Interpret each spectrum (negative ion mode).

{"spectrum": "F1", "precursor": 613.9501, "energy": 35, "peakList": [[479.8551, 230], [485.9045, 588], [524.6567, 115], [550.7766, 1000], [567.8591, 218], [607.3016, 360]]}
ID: Likely inorganic or metal-containing ion. The spectrum may be mixed. Observed at 18.7 min.

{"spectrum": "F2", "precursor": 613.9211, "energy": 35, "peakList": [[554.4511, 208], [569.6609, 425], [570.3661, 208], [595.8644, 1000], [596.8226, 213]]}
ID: Likely inorganic or metal-containing ion. The spectrum may be mixed. Observed at 18.8 min.

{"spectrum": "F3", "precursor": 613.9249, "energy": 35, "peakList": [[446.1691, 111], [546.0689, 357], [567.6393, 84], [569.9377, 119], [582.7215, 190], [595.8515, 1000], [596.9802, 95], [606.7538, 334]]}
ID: Likely inorganic or metal-containing ion. Observed at 18.8 min.

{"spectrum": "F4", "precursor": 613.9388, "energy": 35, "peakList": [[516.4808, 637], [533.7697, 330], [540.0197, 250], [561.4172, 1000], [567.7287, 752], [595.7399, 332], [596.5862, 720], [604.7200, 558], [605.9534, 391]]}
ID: Likely inorganic or metal-containing ion. The spectrum may be mixed. Observed at 19.0 min.

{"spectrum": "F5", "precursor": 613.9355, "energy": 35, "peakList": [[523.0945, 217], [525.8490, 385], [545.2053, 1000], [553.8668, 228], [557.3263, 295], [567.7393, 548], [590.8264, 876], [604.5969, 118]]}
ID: Likely inorganic or metal-containing ion. The spectrum may be mixed. Observed at 19.2 min.

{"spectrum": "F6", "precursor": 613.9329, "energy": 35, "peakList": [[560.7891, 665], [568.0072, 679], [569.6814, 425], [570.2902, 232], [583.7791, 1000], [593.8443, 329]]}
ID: Likely inorganic or metal-containing ion. The spectrum may be mixed. Observed at 19.6 min.

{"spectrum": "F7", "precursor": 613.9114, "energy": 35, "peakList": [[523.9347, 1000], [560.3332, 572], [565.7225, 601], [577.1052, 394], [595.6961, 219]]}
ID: Likely inorganic or metal-containing ion. The spectrum may be mixed. Observed at 20.1 min.

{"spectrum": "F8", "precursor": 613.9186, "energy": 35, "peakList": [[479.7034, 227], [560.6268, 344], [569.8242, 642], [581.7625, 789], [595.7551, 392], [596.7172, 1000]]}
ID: Likely inorganic or metal-containing ion. The spectrum may be mixed. Observed at 20.3 min.

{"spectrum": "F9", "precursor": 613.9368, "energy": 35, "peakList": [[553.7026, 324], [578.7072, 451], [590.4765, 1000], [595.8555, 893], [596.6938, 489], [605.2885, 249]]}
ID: Likely inorganic or metal-containing ion. The spectrum may be mixed. Observed at 20.3 min.

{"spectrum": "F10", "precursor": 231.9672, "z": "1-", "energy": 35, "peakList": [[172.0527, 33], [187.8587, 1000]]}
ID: Likely inorganic or metal-containing ion. The spectrum may be mixed. Observed at 20.5 min.

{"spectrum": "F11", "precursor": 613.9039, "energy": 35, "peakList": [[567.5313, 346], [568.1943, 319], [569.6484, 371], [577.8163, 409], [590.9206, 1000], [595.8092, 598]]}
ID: Likely inorganic or metal-containing ion. The spectrum may be mixed. Observed at 21.7 min.

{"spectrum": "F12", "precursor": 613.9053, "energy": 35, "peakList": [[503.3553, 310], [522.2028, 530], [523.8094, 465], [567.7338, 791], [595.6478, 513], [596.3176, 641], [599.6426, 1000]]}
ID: Likely inorganic or metal-containing ion. The spectrum may be mixed. Observed at 22.2 min.

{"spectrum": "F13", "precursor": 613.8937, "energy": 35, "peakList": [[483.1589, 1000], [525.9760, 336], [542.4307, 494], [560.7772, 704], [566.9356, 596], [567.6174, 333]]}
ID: Likely inorganic or metal-containing ion. Observed at 22.2 min.

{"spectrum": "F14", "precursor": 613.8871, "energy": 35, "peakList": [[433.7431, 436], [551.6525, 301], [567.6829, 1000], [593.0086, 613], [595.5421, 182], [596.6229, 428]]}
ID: Likely inorganic or metal-containing ion. The spectrum may be mixed. Observed at 22.6 min.

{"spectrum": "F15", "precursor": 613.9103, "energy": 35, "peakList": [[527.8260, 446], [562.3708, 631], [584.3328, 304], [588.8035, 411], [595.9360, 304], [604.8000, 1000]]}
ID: Likely inorganic or metal-containing ion. Observed at 22.7 min.

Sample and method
Mass spectrometer: LTQ-FT (Thermo Fisher Scientific)
Sample: blank or medium control
Title: LC-MS analysis of parsley
Repository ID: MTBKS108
